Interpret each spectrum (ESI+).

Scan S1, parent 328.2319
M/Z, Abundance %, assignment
54.0229, 6, 
77.0379, 7, C6H5+
89.0589, 79, C4H9O2+
133.0849, 100, C6H13O3+
158.1164, 16, C8H16NO2+
170.9430, 7, 
176.1271, 12, C8H18NO3+
177.1112, 39, C8H17O4+
228.8174, 10, 
239.1469, 12, C10H23O6+ (C4H11NO lost)
283.1736, 100, C12H27O7+ (C2H7N lost)
310.2353, 9, 
313.0493, 7, 
Annotation: Tentatively CCOCCOCCOCCOCCOCCOCCO (C14H30O7, [M+NH4]+). Likely class: Organooxygen compounds. Confidence 0.61. Eluted at 158 s.
Ranked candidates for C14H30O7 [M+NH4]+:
CCOCCOCCOCCOCCOCCOCCO, p=0.61
none of these, p=0.39

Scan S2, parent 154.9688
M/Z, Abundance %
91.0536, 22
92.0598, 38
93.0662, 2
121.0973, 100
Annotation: Likely inorganic or metal-containing ion. A better scan would help confirm this. Confidence 0.63. Eluted at 155 s.

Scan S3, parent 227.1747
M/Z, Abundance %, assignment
55.0155, 1, 
55.8930, 1, 
61.0438, 1, 
88.9196, 1, 
96.0803, 2, C6H10N+
100.1114, 9, C6H14N+
113.1069, 1, C6H13N2+
114.0905, 3, C6H12NO+
125.0590, 1, C7H9O2+
141.1605, 1, 
147.8508, 1, 
151.8115, 1, 
153.0545, 1, 
163.1112, 1, 
167.0703, 2, 
185.0242, 1, 
185.0960, 1, 
195.0643, 1, 
209.1165, 1, 
209.1353, 1, 
209.1637, 19, C12H21N2O+ (H2O lost)
213.0039, 1, 
221.9041, 1, 
227.1753, 100, C12H23N2O2+ precursor
Annotation: Likely formula C12H22N2O2 ([M+H]+, ion C12H23N2O2+). Confidence 0.89. Eluted at 107 s.
Ranked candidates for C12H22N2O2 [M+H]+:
1,8-diazacyclotetradeca-7,14-diene-7,14-diol, OC1=NCCCCCC(O)=NCCCCC1, p=0.24
1,8-diazacyclotetradecane-2,7-dione, O=C1CCCCC(=O)NCCCCCCN1, p=0.11
6-(3,4,5,6-tetrahydro-2H-azepin-7-ylamino)hexanoic acid, O=C(O)CCCCCNC1=NCCCCC1, p=0.06
none of these, p=0.59

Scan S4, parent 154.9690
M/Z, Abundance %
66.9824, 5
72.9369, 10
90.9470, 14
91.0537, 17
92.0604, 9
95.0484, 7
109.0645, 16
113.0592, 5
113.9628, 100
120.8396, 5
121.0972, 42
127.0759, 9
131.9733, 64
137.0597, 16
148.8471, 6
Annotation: Likely inorganic or metal-containing ion. Confidence 0.80. Eluted at 195 s.

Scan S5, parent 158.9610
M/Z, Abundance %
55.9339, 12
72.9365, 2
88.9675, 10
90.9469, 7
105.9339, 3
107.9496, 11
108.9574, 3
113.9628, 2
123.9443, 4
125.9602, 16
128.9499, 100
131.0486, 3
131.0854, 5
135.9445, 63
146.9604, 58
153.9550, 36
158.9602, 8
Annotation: Likely inorganic or metal-containing ion. Confidence 0.80. Eluted at 150 s.

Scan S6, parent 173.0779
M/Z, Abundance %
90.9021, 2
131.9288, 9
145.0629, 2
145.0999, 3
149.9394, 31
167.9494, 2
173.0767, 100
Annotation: Ion formula probably C6H14NaO4+. Eluted at 132 s.

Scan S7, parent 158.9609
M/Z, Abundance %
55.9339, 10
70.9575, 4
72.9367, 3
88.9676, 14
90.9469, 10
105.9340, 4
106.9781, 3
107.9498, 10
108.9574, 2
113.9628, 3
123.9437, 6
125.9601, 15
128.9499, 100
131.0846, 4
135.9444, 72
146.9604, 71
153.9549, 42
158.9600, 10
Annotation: Likely inorganic or metal-containing ion. Confidence 0.80. Eluted at 112 s.

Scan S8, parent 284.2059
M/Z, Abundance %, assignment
56.9118, 6, 
58.9587, 6, 
65.0386, 6, C5H5+
73.0926, 6, 
75.0869, 6, 
79.0124, 6, 
89.0590, 53, C4H9O2+
107.0474, 6, C7H7O+
119.8594, 5, 
133.0849, 63, C6H13O3+
134.0878, 8, 
177.1117, 13, 
191.8833, 6, 
195.1216, 10, C8H19O5+ (C4H11NO lost)
220.2455, 7, 
239.1471, 100, C10H23O6+ (C2H7N lost)
Annotation: Likely formula C12H26O6 ([M+NH4]+, ion C12H30NO6+). Likely class: Organooxygen compounds. Confidence 0.89. Eluted at 130 s.
Ranked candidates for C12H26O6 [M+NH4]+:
3,6,9,12,15-Pentaoxaheptadecan-1-ol, CCOCCOCCOCCOCCOCCO, p=0.51
none of these, p=0.49

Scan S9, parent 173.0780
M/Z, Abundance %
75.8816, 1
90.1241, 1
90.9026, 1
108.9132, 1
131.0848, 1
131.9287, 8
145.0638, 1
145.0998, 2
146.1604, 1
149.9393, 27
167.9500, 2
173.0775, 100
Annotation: Ion formula probably C6H14NaO4+. Eluted at 190 s.

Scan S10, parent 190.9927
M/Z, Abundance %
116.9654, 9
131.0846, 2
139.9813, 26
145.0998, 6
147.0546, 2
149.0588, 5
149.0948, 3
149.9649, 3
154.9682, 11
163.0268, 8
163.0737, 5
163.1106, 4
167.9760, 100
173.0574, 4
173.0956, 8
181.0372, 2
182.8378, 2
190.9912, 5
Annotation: Likely inorganic or metal-containing ion. Confidence 0.80. Eluted at 175 s.

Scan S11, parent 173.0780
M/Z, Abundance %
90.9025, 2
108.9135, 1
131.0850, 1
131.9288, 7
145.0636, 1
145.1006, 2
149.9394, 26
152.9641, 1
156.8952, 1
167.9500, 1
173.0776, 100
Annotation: Ion formula probably C6H14NaO4+. Eluted at 167 s.

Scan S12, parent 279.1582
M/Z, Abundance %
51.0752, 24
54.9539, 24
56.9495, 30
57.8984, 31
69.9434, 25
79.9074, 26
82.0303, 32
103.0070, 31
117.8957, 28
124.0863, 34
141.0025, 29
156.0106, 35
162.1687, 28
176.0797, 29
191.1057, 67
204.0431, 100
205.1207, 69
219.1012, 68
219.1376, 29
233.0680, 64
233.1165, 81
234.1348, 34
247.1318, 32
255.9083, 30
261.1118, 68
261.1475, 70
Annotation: Likely formula C16H22O4 ([M+H]+, ion C16H23O4+). Eluted at 114 s.

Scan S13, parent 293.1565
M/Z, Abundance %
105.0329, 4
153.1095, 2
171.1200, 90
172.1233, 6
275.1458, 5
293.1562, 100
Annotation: Tentative formulas, best first: C17H25O2S+ (score 0.86, explains 86%). If C17H25O2S+: fragment formulas: 275.1458 C17H23OS+, 171.1200 C10H19S+, 105.0329 C7H5O+. Eluted at 203 s.

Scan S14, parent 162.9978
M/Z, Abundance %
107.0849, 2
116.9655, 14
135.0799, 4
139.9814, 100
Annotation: Likely inorganic or metal-containing ion. Confidence 0.80. Eluted at 173 s.

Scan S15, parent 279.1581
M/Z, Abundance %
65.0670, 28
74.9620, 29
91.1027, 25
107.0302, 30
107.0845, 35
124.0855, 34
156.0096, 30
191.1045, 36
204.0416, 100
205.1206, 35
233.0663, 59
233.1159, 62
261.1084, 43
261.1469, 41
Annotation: Ion formula probably C16H23O4+. Eluted at 153 s.

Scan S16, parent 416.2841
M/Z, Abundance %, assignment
54.0779, 5, 
70.9678, 5, 
89.0590, 74, C4H9O2+
90.0408, 6, 
132.1553, 6, 
133.0852, 100, C6H13O3+
173.7873, 6, 
176.8218, 6, 
177.1102, 22, C8H17O4+
200.1974, 6, 
221.1374, 9, C10H21O5+
222.9884, 6, 
229.7682, 5, 
252.8235, 6, 
334.3730, 6, 
371.2260, 18, C16H35O9+ (C2H7N lost)
Annotation: Likely formula C18H38O9 ([M+NH4]+, ion C18H42NO9+). Likely class: Organooxygen compounds. Confidence 0.80. Eluted at 194 s.
Ranked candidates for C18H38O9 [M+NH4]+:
3,6,9,12,15,18,21,24-octaoxahexacosan-1-ol, CCOCCOCCOCCOCCOCCOCCOCCOCCO, p=0.41
none of these, p=0.59

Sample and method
Mass spectrometer: LTQ Orbitrap Elite
Run type: blank
Study: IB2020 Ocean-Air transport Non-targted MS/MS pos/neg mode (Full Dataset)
